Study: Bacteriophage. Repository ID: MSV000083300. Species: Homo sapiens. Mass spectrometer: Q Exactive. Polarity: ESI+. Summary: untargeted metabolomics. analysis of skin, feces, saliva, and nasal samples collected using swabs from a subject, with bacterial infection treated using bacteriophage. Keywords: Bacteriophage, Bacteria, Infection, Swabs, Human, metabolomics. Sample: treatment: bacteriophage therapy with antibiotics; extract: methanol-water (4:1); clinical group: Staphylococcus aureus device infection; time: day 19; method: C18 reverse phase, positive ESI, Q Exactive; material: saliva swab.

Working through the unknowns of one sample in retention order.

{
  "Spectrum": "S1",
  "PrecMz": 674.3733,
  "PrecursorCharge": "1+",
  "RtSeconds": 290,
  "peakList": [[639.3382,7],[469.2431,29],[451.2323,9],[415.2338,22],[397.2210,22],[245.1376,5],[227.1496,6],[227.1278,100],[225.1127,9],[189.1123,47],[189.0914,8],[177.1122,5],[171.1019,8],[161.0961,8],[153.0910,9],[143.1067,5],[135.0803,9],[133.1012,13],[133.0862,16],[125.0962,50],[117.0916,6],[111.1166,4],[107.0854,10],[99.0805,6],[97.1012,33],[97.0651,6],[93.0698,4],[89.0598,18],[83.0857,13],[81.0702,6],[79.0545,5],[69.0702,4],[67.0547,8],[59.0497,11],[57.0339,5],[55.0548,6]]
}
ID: Ion formula probably C33H56NO13+. This ion alone may not settle the call.
Peak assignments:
- m/z 55.0548 C4H7+
- m/z 57.0339 C3H5O+
- m/z 59.0497 C3H7O+
- m/z 67.0547 C5H7+
- m/z 69.0702 C5H9+
- m/z 79.0545 C6H7+
- m/z 81.0702 C6H9+
- m/z 83.0857 C6H11+
- m/z 89.0598 C4H9O2+
- m/z 93.0698 C7H9+
- m/z 97.0651 C6H9O+
- m/z 97.1012 C7H13+
- m/z 99.0805 C6H11O+
- m/z 107.0854 C8H11+
- m/z 111.1166 C8H15+
- m/z 117.0916 C6H13O2+
- m/z 125.0962 C8H13O+
- m/z 133.0862 C6H13O3+
- m/z 133.1012 C10H13+
- m/z 135.0803 C9H11O+
- m/z 143.1067 C8H15O2+
- m/z 153.0910 C9H13O2+
- m/z 161.0961 C11H13O+
- m/z 171.1019 C9H15O3+
- m/z 177.1122 C8H17O4+
- m/z 189.0914 C12H13O2+
- m/z 189.1123 C9H17O4+
- m/z 225.1127 C12H17O4+
- m/z 227.1278 C12H19O4+
- m/z 245.1376 C12H21O5+
- m/z 397.2210 C21H33O7+
- m/z 415.2338 C21H35O8+
- m/z 451.2323 C24H35O8+
- m/z 469.2431 C24H37O9+
- m/z 639.3382 C33H51O12+ (loss of H2O + NH3)

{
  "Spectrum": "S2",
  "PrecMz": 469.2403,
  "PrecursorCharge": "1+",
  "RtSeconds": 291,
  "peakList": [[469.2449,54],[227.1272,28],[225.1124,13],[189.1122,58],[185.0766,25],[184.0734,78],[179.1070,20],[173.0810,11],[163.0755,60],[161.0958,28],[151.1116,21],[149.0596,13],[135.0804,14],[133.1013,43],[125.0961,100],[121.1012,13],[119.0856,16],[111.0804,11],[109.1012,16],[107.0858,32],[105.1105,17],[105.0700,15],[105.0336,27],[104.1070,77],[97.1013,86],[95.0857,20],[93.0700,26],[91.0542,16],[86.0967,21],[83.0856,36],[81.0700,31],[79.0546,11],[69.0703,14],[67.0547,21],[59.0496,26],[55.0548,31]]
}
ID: Low-mass fragments fit 173.0810 C8H13O4+, 161.0958 C11H13O+, 151.1116 C10H15O+, 135.0804 C9H11O+, 133.1013 C10H13+, 125.0961 C8H13O+, 121.1012 C9H13+, 119.0856 C9H11+, 111.0804 C7H11O+, 109.1012 C8H13+, 107.0858 C8H11+, 105.0700 C8H9+, 104.1070 C5H14NO+, 97.1013 C7H13+, 95.0857 C7H11+, 93.0700 C7H9+, 91.0542 C7H7+, 86.0967 C5H12N+, 83.0856 C6H11+, 81.0700 C6H9+, 79.0546 C6H7+, 69.0703 C5H9+, 67.0547 C5H7+, 59.0496 C3H7O+, 55.0548 C4H7+. Commonly read as 104.1070 (choline), 91.0542 (benzyl or tropylium), though other structures fit. No formula scored well. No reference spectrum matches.

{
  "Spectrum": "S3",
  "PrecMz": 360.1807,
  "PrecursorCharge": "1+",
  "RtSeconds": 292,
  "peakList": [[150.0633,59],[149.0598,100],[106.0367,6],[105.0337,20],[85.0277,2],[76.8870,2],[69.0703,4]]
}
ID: Ion formula probably C20H26NO5+.
Peak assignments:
- m/z 105.0337 C7H5O+
- m/z 149.0598 C9H9O2+
